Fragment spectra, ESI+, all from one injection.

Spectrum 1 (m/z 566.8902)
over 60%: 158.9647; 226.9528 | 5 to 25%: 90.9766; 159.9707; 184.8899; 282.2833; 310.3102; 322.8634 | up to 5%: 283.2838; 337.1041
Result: Reads as inorganic or metal-containing ion. (p = 0.80). Retention time: 580 s.

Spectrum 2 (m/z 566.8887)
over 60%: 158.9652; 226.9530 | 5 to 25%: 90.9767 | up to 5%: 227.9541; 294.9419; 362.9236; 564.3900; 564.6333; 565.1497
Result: Reads as inorganic or metal-containing ion. (p = 0.80). Retention time: 636 s.

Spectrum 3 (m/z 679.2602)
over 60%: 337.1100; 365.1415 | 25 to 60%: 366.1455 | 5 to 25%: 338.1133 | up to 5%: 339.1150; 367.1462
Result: Candidate ion formulas, none certain: C33H43O15+ (100% of fragment height). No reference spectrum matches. Retention time: 401 s.

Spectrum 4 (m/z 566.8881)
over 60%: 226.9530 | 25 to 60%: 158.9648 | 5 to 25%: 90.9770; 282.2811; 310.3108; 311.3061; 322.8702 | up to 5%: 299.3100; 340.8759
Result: Reads as inorganic or metal-containing ion. (p = 0.80). Retention time: 581 s.

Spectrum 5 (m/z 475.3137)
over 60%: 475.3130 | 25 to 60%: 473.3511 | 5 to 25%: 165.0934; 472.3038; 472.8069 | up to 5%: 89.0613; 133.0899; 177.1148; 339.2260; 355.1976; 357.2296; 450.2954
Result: Ion formula probably C27H43N2O5+. The call may need more than this one scan. Retention time: 431 s.

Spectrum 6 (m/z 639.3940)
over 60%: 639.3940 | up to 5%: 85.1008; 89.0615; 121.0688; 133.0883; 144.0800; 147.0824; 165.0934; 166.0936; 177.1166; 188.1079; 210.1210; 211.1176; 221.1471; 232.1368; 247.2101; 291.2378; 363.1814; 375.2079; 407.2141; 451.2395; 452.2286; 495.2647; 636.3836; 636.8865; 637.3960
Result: Low-mass fragments fit 89.0615 C4H9O2+, 85.1008 C6H13+. Often a marker: 89.0615 (polyethylene glycol unit); isomers are possible. No formula scored well. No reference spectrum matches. Retention time: 417 s.

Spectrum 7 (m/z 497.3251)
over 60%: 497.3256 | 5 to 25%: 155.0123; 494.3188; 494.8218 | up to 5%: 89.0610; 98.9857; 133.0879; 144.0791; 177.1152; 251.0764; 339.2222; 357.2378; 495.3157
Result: Ion formula probably C24H50O8P+. Retention time: 432 s.

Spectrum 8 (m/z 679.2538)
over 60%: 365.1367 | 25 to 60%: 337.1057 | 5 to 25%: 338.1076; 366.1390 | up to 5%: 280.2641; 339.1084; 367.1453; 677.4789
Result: Candidate ion formulas, none certain: C40H39O10+ (82% of fragment height). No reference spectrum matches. Retention time: 503 s.

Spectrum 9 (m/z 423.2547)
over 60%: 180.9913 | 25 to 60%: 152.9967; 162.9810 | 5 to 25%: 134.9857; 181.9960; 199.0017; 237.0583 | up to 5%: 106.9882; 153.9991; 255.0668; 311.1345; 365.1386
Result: Tentatively dibutyl 2-dibutoxyphosphorylbutanedioate, CCCCOC(=O)CC(C(=O)OCCCC)P(=O)(OCCCC)OCCCC (C20H39O7P, [M+H]+). A better scan would help confirm this. (p = 0.50). Retention time: 447 s.
Assigned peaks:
  134.9857: C3H4O4P+
  152.9967: C3H6O5P+
  162.9810: C4H4O5P+
  180.9913: C4H6O6P+
Structure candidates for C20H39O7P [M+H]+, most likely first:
  dibutyl 2-dibutoxyphosphorylbutanedioate, CCCCOC(=O)CC(C(=O)OCCCC)P(=O)(OCCCC)OCCCC (50%)
  other (50%)

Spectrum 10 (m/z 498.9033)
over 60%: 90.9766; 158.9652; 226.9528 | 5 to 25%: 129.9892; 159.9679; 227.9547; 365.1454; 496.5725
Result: Probably not a sample metabolite as such: salt cluster ion, C7H3O10F6Na6+. (p = 0.96). Retention time: 629 s.

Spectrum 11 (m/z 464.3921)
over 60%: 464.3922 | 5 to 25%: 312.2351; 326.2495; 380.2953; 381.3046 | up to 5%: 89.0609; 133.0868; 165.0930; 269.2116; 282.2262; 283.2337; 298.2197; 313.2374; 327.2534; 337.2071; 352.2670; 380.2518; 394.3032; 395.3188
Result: Likely formula C32H49NO ([M+H]+, ion C32H50NO+). (p = 0.72). Retention time: 452 s.
Assigned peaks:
  298.2197: C20H28NO+ (C12H22 lost)
  312.2351: C21H30NO+ (C11H20 lost)
  326.2495: C22H32NO+ (C10H18 lost)
  352.2670: C24H34NO+ (C8H16 lost)
  380.2953: C26H38NO+ (C6H12 lost)
  464.3922: C32H50NO+ precursor

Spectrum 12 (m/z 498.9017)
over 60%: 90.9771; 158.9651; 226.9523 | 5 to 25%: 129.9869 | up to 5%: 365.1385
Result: Probably not a sample metabolite as such: salt cluster ion, C7H3O10F6Na6+. (p = 0.96). Retention time: 633 s.

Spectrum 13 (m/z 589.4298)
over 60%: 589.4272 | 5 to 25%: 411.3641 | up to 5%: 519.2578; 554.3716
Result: Tentatively CCCCCCCCCCCCCCOCCOCCOCCOCCOCCOCCOCCOCCO or a related isomer (C30H62O9, [M+Na]+). Another ion of the same compound would help confirm this. (p = 0.54). Retention time: 476 s.

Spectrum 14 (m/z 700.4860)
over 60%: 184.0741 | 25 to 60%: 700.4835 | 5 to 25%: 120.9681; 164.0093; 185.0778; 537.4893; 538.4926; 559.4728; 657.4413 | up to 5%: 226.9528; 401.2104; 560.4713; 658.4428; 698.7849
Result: Ion formula probably C36H72NNaO8P+. Likely class: Glycerophospholipids. (p = 0.74). Retention time: 538 s.
Assigned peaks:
  120.9681: C2H2O4P+
  559.4728: C34H64NaO4+ (C2H8NO4P lost)
  657.4413: C34H67NaO8P+ (C2H5N lost)
  700.4835: C36H72NNaO8P+ precursor

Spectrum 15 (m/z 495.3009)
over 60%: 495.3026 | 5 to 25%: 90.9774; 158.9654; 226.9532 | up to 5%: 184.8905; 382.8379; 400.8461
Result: Composition C29H45NaO3P+; not identified further. Another ion of the same compound would help confirm this. Retention time: 558 s.

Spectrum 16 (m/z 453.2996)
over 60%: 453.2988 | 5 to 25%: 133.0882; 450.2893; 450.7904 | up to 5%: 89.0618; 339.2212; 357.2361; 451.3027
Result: Composition C27H42NaO4+; not identified further. Another ion of the same compound would help confirm this. Retention time: 431 s.

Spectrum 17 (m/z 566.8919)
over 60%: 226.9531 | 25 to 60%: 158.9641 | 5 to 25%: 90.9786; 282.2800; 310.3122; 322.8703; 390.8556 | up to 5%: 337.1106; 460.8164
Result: Reads as inorganic or metal-containing ion. (p = 0.80). Retention time: 572 s.

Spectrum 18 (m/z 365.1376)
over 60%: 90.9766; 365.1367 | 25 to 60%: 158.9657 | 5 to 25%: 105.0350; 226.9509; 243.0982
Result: Ion formula probably C20H22NaO5+. A better scan would help confirm this. Some main peaks are unassigned, so the spectrum may be mixed. Retention time: 615 s.

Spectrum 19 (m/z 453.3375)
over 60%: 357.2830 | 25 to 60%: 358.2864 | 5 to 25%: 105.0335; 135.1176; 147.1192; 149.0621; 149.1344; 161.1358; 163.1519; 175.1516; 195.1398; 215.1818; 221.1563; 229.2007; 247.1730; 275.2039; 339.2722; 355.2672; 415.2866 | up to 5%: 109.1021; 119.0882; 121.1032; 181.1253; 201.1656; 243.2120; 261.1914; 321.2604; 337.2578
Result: Low-mass fragments fit 149.1344 C11H17+, 135.1176 C10H15+. No formula scored well. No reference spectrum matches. Retention time: 361 s.

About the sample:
Species: Homo sapiens
Mass spectrometer: impact
Preparation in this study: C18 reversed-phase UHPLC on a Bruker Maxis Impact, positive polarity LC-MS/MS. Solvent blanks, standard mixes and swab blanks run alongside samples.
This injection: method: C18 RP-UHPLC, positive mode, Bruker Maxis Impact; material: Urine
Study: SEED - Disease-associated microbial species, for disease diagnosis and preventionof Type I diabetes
